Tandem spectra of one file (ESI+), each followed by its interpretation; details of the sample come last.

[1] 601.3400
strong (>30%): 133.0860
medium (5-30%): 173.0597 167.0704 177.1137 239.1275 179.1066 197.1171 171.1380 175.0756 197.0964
No confident match or formula. RT = 14.9 min

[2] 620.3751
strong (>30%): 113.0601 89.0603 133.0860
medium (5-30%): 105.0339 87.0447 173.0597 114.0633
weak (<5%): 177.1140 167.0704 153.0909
Low-mass fragments fit 113.0601 C6H9O2+, 89.0603 C4H9O2+, 87.0447 C4H7O2+. Possible markers: 89.0603 (polyethylene glycol unit). RT = 14.9 min

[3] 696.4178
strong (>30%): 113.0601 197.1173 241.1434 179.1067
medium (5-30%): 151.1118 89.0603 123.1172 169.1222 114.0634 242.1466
Low-mass fragments fit 123.1172 C9H15+, 113.0601 C6H9O2+, 89.0603 C4H9O2+. Possible markers: 89.0603 (polyethylene glycol unit). RT = 14.9 min

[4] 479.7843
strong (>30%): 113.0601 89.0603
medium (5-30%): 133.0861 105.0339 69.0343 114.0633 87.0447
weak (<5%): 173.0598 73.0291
Low-mass fragments fit 113.0601 C6H9O2+, 89.0603 C4H9O2+, 87.0447 C4H7O2+, 69.0343 C4H5O+. Possible markers: 89.0603 (polyethylene glycol unit). RT = 15.0 min

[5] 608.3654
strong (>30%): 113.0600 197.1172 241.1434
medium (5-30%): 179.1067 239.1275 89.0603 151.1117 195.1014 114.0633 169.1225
Low-mass fragments fit 113.0600 C6H9O2+, 89.0603 C4H9O2+. Possible markers: 89.0603 (polyethylene glycol unit). RT = 14.9 min

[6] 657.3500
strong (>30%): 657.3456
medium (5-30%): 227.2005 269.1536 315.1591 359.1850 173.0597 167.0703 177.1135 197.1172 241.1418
No confident match or formula. RT = 14.9 min

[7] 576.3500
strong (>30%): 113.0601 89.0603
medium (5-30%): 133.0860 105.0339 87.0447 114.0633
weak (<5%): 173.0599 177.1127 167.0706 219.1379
Low-mass fragments fit 113.0601 C6H9O2+, 89.0603 C4H9O2+, 87.0447 C4H7O2+. Possible markers: 89.0603 (polyethylene glycol unit). RT = 14.9 min

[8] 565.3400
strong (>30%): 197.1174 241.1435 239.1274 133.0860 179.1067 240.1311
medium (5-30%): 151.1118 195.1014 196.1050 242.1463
Unknown. RT = 14.9 min

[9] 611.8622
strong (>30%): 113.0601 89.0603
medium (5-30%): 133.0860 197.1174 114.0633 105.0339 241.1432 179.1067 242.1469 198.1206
Low-mass fragments fit 113.0601 C6H9O2+, 89.0603 C4H9O2+. Possible markers: 89.0603 (polyethylene glycol unit). RT = 14.9 min

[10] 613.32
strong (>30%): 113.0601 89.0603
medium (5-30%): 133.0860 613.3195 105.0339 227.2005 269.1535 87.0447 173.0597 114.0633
Low-mass fragments fit 113.0601 C6H9O2+, 89.0603 C4H9O2+, 87.0447 C4H7O2+. Possible markers: 89.0603 (polyethylene glycol unit). RT = 15.0 min

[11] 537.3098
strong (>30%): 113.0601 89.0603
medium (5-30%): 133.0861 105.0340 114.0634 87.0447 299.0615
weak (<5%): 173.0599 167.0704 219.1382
Low-mass fragments fit 113.0601 C6H9O2+, 89.0603 C4H9O2+, 87.0447 C4H7O2+. Possible markers: 89.0603 (polyethylene glycol unit). RT = 14.9 min

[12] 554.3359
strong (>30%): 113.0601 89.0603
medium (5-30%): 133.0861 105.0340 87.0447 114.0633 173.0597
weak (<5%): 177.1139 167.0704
Low-mass fragments fit 113.0601 C6H9O2+, 89.0603 C4H9O2+, 87.0447 C4H7O2+. Possible markers: 89.0603 (polyethylene glycol unit). RT = 14.9 min

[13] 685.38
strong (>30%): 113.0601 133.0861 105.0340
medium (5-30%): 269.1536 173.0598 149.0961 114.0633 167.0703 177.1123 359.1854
Low-mass fragments fit 113.0601 C6H9O2+. RT = 15.0 min

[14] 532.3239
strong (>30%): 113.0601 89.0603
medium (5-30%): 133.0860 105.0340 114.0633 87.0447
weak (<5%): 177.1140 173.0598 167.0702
Low-mass fragments fit 113.0601 C6H9O2+, 89.0603 C4H9O2+, 87.0447 C4H7O2+. Possible markers: 89.0603 (polyethylene glycol unit). RT = 14.9 min

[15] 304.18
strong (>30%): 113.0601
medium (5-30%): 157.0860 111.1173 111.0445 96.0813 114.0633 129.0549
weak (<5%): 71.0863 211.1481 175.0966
Low-mass fragments fit 113.0601 C6H9O2+, 111.1173 C8H15+, 111.0445 C6H7O2+, 96.0813 C6H10N+. RT = 14.9 min

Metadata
Sample origin: Theonella swinhoei
Mass spectrometer: Q Exactive
Preparation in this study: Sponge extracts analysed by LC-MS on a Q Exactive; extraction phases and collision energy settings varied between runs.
Data set: Theonella swinhoei (white chemotype)
